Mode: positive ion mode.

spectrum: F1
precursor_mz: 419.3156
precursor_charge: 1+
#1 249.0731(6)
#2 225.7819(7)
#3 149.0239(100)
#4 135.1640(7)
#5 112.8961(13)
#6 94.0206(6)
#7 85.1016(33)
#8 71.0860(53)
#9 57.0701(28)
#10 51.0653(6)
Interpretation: Candidate ion formulas, none certain: C26H43O4+ (score 0.81, explains 64%). The first would be C26H42O4 as [M+H]+. Under C26H43O4+: main product ions: 149.0239 C8H5O3+, 85.1016 C6H13+, 71.0860 C5H11+, 57.0701 C4H9+. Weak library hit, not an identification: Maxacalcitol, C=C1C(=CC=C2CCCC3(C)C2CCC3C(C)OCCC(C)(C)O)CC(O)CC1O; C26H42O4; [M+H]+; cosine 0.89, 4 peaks. Observed at 14.2 min. CE 35.

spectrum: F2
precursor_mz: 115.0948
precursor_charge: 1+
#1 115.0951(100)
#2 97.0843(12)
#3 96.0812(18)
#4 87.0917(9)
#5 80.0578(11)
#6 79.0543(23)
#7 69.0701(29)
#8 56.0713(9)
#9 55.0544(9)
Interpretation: Tentatively Caprolactam, OC1=NCCCCC1 (C6H11NO, [M+H]+). What was isolated is the M+1 isotope of that ion. The spectrum may be mixed. Observed at 14.2 min. CE 35.

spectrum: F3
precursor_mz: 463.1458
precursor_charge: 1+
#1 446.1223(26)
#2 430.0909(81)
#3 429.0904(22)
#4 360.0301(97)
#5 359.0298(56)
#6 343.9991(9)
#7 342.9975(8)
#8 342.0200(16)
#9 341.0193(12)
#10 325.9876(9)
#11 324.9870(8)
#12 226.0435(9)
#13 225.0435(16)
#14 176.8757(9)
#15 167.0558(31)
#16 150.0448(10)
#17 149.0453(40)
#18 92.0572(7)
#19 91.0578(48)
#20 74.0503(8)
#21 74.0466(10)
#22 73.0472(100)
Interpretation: Reads as siloxane background ion. Observed at 14.2 min. CE 35.

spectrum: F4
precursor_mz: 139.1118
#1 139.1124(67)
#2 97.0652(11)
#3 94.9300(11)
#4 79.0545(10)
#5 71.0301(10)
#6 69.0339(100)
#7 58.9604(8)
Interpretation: Tentatively Isophorone, CC1=CC(=O)CC(C)(C)C1 (C9H14O, [M+H]+). Observed at 14.2 min. CE 35.
Peak assignments: m/z 139.1124 C9H15O+ (precursor); m/z 97.0652 C6H9O+ (C3H6 lost); m/z 79.0545 C6H7+ (C3H8O lost); m/z 69.0339 C4H5O+ (C5H10 lost)
Structure candidates for C9H14O [M+H]+, most likely first: Isophorone, CC1=CC(=O)CC(C)(C)C1: 52%; 3,4,5-trimethylcyclohex-2-en-1-one, CC1=CC(=O)CC(C)C1C: 7%; 4-ethyl-3,4-dimethylcyclopent-2-en-1-one, CCC1(C)CC(=O)C=C1C: 5%; 5-ethyl-3-methylcyclohex-2-en-1-one, CCC1CC(=O)C=C(C)C1: 3%; none of these: 33%

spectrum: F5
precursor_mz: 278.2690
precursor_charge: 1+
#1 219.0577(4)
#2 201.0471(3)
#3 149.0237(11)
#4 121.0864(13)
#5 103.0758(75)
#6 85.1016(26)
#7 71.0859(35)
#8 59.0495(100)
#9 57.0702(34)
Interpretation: [M+NH4]+ of C15H32O3; a weak lead is 1-[2-(2-methoxyethoxy)ethoxy]decane, CCCCCCCCCCOCCOCCOC or something close to it. Likely class: Organooxygen compounds. Observed at 14.2 min. CE 35.
Peak assignments: m/z 121.0864 C5H13O3+ (C10H23N lost); m/z 103.0758 C5H11O2+ (C10H25NO lost); m/z 85.1016 C6H13+ (C9H23NO3 lost); m/z 71.0859 C5H11+; m/z 59.0495 C3H7O+; m/z 57.0702 C4H9+
Structure candidates for C15H32O3 [M+NH4]+, most likely first: 1-[2-(2-methoxyethoxy)ethoxy]decane, CCCCCCCCCCOCCOCCOC: 52%; 2-(1-decoxypropan-2-yloxy)ethanol, CCCCCCCCCCOCC(C)OCCO: 4%; none of these: 44%

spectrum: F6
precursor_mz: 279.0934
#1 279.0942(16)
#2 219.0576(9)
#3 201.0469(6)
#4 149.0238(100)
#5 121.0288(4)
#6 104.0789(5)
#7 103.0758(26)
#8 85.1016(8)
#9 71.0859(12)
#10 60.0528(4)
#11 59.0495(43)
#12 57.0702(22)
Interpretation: Ion formula probably C18H16OP+. Much of the strong signal is not assigned to this ion. The spectrum may be mixed. Observed at 14.2 min. CE 35.

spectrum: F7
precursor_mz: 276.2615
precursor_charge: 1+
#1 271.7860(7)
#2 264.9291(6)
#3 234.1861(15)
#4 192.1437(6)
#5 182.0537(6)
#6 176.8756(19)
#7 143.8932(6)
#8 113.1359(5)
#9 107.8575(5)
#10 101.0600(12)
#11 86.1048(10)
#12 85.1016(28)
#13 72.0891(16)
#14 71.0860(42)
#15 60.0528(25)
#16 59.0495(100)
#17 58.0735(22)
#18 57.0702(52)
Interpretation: Ion C16H35O3+, likely [M+H]+ of C16H34O3; structure open. What was isolated is the M+1 isotope of that ion. Observed at 14.2 min. CE 35.

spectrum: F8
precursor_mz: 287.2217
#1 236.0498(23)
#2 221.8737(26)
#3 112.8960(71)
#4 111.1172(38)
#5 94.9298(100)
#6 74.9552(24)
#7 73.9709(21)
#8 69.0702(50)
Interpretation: Ion formula probably C16H31O4+. A better scan would help confirm this. Much of the strong signal is not assigned to this ion. Observed at 14.2 min. CE 35.

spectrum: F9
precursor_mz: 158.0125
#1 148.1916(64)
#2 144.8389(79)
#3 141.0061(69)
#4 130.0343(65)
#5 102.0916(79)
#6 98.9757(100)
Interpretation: Reads as inorganic or metal-containing ion. A better scan would help confirm this. Observed at 14.2 min. CE 35.

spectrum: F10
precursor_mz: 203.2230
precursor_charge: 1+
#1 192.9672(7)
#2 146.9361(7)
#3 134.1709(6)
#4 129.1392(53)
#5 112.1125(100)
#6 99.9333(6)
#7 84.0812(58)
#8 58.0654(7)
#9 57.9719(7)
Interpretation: Composition C10H27N4+; not identified further. Likely class: Organonitrogen compounds. A better scan would help confirm this. Observed at 14.2 min. CE 35.
Peak assignments: m/z 129.1392 C7H17N2+ (C3H10N2 lost); m/z 84.0812 C5H10N+ (C5H17N3 lost); m/z 58.0654 C3H8N+ (C7H19N3 lost)

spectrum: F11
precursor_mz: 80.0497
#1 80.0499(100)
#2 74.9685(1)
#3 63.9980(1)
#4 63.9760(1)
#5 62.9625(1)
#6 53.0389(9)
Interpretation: Ion formula probably C5H6N+. Observed at 14.2 min. CE 35.
Peak assignments: m/z 80.0499 C5H6N+ (precursor); m/z 53.0389 C4H5+ (HCN lost)

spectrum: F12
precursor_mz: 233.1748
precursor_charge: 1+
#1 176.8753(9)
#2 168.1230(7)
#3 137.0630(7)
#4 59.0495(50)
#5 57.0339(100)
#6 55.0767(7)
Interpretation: Ion formula probably C12H25O4+. Observed at 14.2 min. CE 35.
Peak assignments: m/z 59.0495 C3H7O+ (C9H18O3 lost); m/z 57.0339 C3H5O+ (C9H20O3 lost)
Structure candidates, most likely first: CC(O)COC(C)COCC(C)OCC(C)O as [M+H-H2O]+: 4%; Tetrapropylene glycol, CC(O)COC(C)COC(C)COC(C)CO as [M+H-H2O]+: 4%; CC=COCC(C)OCC(C)OCC(C)O as [M+H]+: 3%; none of these: 89%

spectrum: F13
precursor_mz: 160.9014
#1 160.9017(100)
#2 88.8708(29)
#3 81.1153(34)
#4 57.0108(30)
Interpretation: Reads as inorganic or metal-containing ion. A better scan would help confirm this. Observed at 14.2 min. CE 35.

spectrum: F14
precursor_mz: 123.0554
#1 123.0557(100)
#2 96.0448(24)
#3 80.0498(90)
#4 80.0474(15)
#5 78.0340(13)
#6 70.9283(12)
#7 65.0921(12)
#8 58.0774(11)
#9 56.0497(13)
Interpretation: Tentatively Nicotinamide, NC(=O)c1cccnc1 (C6H6N2O, [M+H]+). Observed at 14.2 min. CE 35.
Peak assignments: m/z 123.0557 C6H7N2O+ (precursor); m/z 96.0448 C5H6NO+ (HCN lost); m/z 80.0498 C5H6N+ (HNCO lost); m/z 78.0340 C5H4N+ (CH3NO lost); m/z 56.0497 C3H6N+ (C3HNO lost)
Structure candidates for C6H6N2O [M+H]+, most likely first: Nicotinamide, NC(=O)c1cccnc1: 61%; Isonicotinamide, NC(=O)c1ccncc1: 11%; Picolinamide, NC(=O)c1ccccn1: 6%; none of these: 22%

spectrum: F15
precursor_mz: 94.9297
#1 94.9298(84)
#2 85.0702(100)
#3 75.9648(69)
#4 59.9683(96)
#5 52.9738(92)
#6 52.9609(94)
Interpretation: Reads as inorganic or metal-containing ion. Observed at 14.2 min. CE 35.

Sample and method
Organism or sample type: Vibrio cholerae
Acquired on: Thermo Fusion Orbitrap
Method: hilic pos
Material: bacterial cells
Strain: N16961 background
Study: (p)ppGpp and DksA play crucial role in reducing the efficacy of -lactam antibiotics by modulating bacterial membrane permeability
